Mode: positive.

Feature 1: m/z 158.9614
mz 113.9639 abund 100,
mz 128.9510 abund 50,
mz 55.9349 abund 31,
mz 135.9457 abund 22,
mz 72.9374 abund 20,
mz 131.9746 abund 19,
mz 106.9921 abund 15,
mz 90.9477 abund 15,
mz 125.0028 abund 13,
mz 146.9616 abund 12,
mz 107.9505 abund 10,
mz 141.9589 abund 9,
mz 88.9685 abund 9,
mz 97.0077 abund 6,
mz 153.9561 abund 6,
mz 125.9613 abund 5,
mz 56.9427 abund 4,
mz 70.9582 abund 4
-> Likely inorganic or metal-containing ion. Confidence 0.80. RT = 0.1 min

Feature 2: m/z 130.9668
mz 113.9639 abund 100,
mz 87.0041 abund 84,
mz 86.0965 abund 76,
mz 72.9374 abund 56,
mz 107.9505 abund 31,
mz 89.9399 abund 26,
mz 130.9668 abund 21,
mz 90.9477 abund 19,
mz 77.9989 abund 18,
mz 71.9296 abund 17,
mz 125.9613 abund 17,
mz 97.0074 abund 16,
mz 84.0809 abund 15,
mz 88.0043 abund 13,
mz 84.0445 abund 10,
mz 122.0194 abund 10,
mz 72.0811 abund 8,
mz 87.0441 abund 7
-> Likely iron adduct ion: FeC2H5NO2+. A better scan would help confirm this. Confidence 0.95. RT = 0.1 min

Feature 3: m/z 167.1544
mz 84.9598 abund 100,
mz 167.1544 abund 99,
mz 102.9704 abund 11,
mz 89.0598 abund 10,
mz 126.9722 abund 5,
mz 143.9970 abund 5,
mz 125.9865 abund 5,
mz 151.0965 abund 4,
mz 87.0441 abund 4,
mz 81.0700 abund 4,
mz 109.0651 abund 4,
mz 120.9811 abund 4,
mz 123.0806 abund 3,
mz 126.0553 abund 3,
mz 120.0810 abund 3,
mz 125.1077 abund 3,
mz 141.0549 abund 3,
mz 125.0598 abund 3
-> Ion formula probably C10H19N2+. The call may need more than this one scan. Some main peaks are unassigned, so the spectrum may be mixed. RT = 0.1 min

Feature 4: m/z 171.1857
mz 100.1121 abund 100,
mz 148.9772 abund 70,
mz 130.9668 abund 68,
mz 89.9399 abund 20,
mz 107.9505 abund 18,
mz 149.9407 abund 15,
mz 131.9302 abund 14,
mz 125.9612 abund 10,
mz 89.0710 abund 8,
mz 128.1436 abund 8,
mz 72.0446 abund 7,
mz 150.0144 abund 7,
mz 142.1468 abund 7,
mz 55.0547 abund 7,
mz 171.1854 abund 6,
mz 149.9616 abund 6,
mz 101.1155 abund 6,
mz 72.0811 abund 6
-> Ion formula C10H23N2+; adduct and structure open. A better scan would help confirm this. Some main peaks are unassigned, so the spectrum may be mixed. RT = 0.1 min

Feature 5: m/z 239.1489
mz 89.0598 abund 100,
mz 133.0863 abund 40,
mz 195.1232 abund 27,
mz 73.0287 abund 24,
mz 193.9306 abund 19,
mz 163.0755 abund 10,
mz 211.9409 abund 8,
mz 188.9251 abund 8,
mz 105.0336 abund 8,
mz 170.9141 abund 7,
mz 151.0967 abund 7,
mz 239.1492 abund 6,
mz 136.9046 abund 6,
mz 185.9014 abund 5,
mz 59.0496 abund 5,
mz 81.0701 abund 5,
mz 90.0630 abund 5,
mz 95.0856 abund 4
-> [M+H]+ of C10H22O6; best candidate, uncertain: pentaethylene glycol, OCCOCCOCCOCCOCCO. Likely class: Organooxygen compounds. Confidence 0.59. RT = 0.1 min.
Peaks: m/z 59.0496 C3H7O+ | m/z 73.0287 C3H5O2+ | m/z 81.0701 C6H9+ | m/z 89.0598 C4H9O2+ | m/z 95.0856 C7H11+ | m/z 105.0336 C7H5O+ | m/z 133.0863 C6H13O3+ | m/z 151.0967 C6H15O4+ loss of C4H8O2 | m/z 195.1232 C8H19O5+ loss of C2H4O | m/z 239.1492 precursor
Possible structures for C10H22O6 [M+H]+ (probability): 0.59 pentaethylene glycol, OCCOCCOCCOCCOCCO | 0.41 none of these

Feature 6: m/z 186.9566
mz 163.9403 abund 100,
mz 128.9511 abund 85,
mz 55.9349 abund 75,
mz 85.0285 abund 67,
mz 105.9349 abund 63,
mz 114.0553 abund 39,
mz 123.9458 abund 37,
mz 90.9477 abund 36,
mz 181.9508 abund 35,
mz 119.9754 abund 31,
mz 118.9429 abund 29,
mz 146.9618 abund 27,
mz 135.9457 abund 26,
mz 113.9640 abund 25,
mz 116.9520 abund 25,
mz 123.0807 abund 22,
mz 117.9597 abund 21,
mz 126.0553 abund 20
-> Likely inorganic or metal-containing ion. Confidence 0.80. RT = 0.1 min

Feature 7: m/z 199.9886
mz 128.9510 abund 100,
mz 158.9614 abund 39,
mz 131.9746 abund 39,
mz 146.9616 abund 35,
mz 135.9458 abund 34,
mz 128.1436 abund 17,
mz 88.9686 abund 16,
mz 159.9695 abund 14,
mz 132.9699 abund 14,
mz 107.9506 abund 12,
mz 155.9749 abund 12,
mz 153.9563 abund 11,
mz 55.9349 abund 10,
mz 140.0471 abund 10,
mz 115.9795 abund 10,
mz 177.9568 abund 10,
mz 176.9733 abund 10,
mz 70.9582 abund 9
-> Likely inorganic or metal-containing ion. Confidence 0.80. RT = 0.1 min

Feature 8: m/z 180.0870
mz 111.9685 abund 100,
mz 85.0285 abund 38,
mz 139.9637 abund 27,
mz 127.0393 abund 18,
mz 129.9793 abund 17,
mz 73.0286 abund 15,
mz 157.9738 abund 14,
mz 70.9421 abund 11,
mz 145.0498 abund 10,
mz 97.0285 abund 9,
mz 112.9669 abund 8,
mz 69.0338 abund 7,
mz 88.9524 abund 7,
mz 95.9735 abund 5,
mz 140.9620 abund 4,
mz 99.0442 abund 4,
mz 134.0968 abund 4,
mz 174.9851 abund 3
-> Likely formula C6H10O5 ([M+NH4]+, ion C6H14NO5+). Some main peaks are unassigned, so the spectrum may be mixed. RT = 0.1 min

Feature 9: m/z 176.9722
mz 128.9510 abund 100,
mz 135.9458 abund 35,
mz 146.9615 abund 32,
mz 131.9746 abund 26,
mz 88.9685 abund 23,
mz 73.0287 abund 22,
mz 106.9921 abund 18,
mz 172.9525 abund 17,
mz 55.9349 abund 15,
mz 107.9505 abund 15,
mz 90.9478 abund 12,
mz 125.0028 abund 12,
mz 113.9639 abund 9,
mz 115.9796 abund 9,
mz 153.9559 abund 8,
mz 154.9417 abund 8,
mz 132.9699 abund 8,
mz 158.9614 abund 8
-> Likely inorganic or metal-containing ion. Confidence 0.80. RT = 0.1 min

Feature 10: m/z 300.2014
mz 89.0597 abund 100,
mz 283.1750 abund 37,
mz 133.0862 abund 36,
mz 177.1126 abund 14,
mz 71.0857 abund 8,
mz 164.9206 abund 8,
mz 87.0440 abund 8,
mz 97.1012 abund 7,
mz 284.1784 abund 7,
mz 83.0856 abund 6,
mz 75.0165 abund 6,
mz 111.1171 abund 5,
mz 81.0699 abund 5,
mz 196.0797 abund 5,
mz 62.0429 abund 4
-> [M+NH4]+ of C12H26O7; best candidate, uncertain: Hexaethylene glycol, OCCOCCOCCOCCOCCOCCO. Likely class: Organooxygen compounds. Confidence 0.69. RT = 0.1 min.
Peaks: m/z 71.0857 C5H11+ | m/z 81.0699 C6H9+ | m/z 83.0856 C6H11+ | m/z 87.0440 C4H7O2+ | m/z 89.0597 C4H9O2+ | m/z 97.1012 C7H13+ | m/z 111.1171 C8H15+ | m/z 133.0862 C6H13O3+ | m/z 283.1750 C12H27O7+ loss of NH3
Possible structures for C12H26O7 [M+NH4]+ (probability): 0.69 Hexaethylene glycol, OCCOCCOCCOCCOCCOCCO | 0.31 none of these

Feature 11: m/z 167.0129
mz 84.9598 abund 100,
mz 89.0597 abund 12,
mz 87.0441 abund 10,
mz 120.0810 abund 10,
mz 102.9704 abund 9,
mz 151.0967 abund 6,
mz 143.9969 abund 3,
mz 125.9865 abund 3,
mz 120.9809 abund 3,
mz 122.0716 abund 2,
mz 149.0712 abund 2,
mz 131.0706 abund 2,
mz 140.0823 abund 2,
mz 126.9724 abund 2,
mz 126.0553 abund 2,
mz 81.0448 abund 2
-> Likely inorganic or metal-containing ion. Confidence 0.80. RT = 0.1 min

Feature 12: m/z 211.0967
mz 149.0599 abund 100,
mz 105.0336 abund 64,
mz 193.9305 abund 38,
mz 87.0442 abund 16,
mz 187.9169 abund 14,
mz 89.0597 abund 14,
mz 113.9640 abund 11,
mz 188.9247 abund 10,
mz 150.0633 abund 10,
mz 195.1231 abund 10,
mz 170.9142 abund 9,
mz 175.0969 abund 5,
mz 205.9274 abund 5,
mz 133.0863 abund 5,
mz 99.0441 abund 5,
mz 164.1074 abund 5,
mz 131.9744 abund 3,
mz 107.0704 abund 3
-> [M+H]+ of C11H14O4; a weak lead is 2-(2-Hydroxyethoxy)ethyl benzoate, O=C(OCCOCCO)c1ccccc1 or something close to it. Likely class: Benzene and substituted derivatives. Confidence 0.52. RT = 0.1 min.
Peaks: m/z 87.0442 C4H7O2+ | m/z 89.0597 C4H9O2+ | m/z 99.0441 C5H7O2+ | m/z 105.0336 C7H5O+ | m/z 149.0599 C9H9O2+ loss of C2H6O2
Possible structures for C11H14O4 [M+H]+ (probability): 0.43 2-(2-Hydroxyethoxy)ethyl benzoate, O=C(OCCOCCO)c1ccccc1 | 0.57 none of these

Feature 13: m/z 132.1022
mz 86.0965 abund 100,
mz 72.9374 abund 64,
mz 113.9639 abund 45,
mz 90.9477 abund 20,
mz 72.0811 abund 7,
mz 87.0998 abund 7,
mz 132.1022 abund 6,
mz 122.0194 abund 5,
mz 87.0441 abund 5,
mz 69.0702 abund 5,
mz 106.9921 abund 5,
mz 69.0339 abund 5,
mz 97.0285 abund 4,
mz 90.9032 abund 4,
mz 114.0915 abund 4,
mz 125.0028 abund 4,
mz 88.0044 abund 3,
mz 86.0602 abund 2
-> Likely formula C6H13NO2 ([M+H]+, ion C6H14NO2+). Some main peaks are unassigned, so the spectrum may be mixed. RT = 0.1 min

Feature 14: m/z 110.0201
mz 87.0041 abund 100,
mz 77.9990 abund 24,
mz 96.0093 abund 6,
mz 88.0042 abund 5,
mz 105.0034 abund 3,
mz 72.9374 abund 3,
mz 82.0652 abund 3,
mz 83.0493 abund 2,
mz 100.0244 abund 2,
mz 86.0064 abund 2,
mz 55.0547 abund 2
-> Likely magnesium adduct ion: MgC2H4N3O+. Confidence 0.92. RT = 0.1 min

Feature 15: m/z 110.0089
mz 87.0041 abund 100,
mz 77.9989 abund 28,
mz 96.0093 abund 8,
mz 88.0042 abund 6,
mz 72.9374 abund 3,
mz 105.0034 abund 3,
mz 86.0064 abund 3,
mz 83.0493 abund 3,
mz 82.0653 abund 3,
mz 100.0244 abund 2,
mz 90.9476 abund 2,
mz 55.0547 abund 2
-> Likely magnesium adduct ion: MgC3H4NO2+. Confidence 0.94. RT = 0.2 min

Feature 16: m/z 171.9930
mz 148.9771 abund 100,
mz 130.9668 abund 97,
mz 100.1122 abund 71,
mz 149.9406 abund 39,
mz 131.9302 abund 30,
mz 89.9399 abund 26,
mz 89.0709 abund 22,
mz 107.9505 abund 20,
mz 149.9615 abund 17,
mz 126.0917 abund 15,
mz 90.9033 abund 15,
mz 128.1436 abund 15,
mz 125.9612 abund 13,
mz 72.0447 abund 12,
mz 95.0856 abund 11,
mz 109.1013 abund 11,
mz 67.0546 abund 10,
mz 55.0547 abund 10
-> Likely inorganic or metal-containing ion. Confidence 0.80. RT = 0.2 min

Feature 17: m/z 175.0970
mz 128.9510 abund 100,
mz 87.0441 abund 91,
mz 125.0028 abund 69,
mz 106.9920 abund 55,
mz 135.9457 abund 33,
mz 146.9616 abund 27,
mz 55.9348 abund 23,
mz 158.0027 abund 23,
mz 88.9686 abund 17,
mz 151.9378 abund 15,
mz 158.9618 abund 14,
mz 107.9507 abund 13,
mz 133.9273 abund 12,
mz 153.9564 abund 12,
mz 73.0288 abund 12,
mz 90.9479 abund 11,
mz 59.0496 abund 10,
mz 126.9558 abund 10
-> Small ions: 87.0441 C4H7O2+, 73.0288 C3H5O2+, 59.0496 C3H7O+. No confident formula. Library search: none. RT = 0.2 min

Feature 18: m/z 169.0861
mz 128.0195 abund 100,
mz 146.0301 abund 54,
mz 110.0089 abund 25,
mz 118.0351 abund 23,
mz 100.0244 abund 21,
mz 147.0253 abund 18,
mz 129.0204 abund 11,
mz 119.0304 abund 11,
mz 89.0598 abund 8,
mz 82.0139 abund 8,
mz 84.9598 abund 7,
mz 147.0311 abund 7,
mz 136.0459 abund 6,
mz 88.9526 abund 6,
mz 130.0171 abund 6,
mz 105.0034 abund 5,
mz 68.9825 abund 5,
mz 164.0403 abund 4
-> Ion formula C9H13O3+; adduct and structure open. A better scan would help confirm this. Some main peaks are unassigned, so the spectrum may be mixed. RT = 0.2 min

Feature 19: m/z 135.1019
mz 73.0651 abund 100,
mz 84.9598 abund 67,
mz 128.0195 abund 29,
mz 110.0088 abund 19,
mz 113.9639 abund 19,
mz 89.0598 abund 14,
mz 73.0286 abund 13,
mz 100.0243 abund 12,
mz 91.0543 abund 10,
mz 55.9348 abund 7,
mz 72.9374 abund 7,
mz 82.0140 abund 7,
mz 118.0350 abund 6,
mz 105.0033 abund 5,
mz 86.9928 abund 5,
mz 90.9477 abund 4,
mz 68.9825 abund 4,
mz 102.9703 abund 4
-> Likely formula C6H14O3 ([M+H]+, ion C6H15O3+). Some main peaks are unassigned, so the spectrum may be mixed. RT = 0.2 min

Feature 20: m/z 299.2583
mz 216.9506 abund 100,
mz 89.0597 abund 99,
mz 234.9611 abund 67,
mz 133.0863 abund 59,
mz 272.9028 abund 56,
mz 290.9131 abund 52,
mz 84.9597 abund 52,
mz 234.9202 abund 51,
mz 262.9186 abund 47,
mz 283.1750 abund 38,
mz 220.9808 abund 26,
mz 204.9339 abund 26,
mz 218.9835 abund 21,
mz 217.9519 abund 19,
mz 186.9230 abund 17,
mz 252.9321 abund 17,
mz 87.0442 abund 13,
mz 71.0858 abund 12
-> Likely formula C18H34O3 ([M+H]+, ion C18H35O3+). Some main peaks are unassigned, so the spectrum may be mixed. RT = 0.2 min

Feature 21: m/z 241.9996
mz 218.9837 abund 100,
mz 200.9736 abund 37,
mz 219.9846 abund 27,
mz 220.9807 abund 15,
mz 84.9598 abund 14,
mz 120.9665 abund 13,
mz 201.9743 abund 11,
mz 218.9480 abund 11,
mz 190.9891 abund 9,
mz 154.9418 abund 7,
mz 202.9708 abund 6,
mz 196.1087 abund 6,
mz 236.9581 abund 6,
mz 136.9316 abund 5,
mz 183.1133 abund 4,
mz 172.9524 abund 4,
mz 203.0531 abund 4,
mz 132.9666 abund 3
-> Likely inorganic or metal-containing ion. Confidence 0.80. RT = 0.2 min

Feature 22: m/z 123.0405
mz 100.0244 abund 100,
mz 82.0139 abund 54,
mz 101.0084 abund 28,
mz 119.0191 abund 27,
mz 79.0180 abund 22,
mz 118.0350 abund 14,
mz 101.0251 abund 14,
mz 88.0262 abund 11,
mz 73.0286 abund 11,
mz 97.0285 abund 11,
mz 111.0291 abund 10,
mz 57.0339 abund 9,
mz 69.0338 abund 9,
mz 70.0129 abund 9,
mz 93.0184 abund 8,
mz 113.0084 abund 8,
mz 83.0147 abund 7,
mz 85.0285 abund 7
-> Likely magnesium adduct ion: MgC4H7N2O+. Confidence 0.72. RT = 0.2 min

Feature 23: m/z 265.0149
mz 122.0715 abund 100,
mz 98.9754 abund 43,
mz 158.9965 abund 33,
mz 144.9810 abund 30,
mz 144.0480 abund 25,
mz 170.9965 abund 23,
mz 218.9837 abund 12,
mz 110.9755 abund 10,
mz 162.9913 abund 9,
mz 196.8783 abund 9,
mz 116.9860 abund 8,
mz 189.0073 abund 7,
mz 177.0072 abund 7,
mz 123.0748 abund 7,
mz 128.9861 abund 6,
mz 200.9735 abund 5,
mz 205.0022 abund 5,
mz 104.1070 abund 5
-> Likely calcium adduct ion: CaC12H10O3Na+. A better scan would help confirm this. Confidence 0.71. RT = 0.2 min

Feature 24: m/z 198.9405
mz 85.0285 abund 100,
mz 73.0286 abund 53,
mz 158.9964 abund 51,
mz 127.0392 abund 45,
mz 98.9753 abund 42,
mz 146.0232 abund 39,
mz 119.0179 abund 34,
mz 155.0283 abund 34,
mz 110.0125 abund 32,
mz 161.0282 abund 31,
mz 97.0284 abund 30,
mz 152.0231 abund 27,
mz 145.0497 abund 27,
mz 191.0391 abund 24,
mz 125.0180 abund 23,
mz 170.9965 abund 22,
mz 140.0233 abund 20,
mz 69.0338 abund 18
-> Likely inorganic or metal-containing ion. A better scan would help confirm this. Confidence 0.78. RT = 0.2 min

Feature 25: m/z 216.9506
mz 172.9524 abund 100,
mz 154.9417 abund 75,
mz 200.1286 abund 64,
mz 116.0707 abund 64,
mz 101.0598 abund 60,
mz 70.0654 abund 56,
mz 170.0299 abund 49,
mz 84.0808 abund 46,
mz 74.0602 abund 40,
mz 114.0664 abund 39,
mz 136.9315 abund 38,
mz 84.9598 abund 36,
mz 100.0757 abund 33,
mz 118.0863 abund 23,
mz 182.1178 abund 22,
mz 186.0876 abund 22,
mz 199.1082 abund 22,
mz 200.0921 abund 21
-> Likely inorganic or metal-containing ion. A better scan would help confirm this. Confidence 0.78. RT = 0.2 min

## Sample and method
Source: Homo sapiens
MS platform: Q Exactive
Study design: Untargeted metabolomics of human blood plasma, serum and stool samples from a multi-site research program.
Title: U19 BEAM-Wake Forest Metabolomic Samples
Keywords: Serum, Plasma, Fecal
